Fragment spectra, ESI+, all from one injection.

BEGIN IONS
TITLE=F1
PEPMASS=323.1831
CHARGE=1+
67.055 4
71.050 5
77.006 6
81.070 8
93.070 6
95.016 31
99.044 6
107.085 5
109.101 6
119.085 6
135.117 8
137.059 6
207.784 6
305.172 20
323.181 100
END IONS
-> Precursor loses H2O to 305.172. Ranked ion formulas (unconfirmed): C14H31N2O2S2+, score 0.20. Eluted at 2.2 min.

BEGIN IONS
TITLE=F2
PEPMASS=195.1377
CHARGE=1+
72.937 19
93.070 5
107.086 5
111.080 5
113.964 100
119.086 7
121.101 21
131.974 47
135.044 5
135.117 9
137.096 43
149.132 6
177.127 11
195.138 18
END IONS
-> Precursor loses H2O to 177.127. Main product ions: 177.127 C12H17O+, 149.132 C11H17+, 137.096 C9H13O+, 135.117 C10H15+, 121.101 C9H13+, 119.086 C9H11+. Composition C12H19O2+; not identified further. Some main peaks are unassigned, so the spectrum may be mixed. Eluted at 2.2 min.

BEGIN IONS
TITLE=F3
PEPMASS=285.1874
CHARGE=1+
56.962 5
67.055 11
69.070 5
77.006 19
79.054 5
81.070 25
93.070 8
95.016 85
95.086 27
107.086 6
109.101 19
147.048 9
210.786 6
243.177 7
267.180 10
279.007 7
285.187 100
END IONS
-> Ranked ion formulas (unconfirmed): C16H29O2S+, score 0.87. Under C16H29O2S+: main product ions: 95.086 C7H11+, 95.016 C2H7O2S+, 81.070 C6H9+. Eluted at 2.2 min.

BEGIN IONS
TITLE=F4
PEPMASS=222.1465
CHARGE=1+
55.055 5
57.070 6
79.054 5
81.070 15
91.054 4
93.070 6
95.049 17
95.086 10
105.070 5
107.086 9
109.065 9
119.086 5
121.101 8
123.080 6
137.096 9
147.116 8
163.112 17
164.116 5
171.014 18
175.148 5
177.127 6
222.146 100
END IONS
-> No confident match or formula. Eluted at 2.2 min.

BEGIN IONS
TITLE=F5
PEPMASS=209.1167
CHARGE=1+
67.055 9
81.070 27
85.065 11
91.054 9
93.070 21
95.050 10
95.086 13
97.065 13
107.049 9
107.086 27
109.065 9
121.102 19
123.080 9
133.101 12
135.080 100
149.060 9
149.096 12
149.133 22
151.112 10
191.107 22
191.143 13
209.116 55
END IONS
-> Precursor loses H2O to 191.107, C2H4O2 to 149.096. Composition C12H17O3+; not identified further. This scan alone may not settle the call. Confidence 0.97. Eluted at 2.2 min.

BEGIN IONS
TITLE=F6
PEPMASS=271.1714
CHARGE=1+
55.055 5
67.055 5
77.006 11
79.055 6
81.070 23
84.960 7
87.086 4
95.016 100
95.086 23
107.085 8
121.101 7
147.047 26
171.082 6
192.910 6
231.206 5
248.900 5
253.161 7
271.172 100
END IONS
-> Ranked ion formulas (unconfirmed): C15H27O2S+, score 0.72. Under C15H27O2S+: fragments: 147.047 C6H11O2S+, 95.016 C2H7O2S+, 81.070 C6H9+. Eluted at 2.2 min.

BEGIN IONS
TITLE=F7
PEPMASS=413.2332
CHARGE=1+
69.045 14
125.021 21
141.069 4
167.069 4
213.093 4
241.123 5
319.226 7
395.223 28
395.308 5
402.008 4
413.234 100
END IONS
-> Precursor loses H2O to 395.223. Eluted at 2.2 min.

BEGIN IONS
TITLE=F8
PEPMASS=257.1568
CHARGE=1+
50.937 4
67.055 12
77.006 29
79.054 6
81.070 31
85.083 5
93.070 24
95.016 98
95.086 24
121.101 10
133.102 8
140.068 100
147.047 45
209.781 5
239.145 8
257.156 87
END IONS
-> Unassigned. Eluted at 2.1 min.

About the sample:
Mass spectrometer: Q Exactive
Sample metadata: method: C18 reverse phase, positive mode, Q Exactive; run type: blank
Data set: CMI - SEED - Cecum Metabolomics
MassIVE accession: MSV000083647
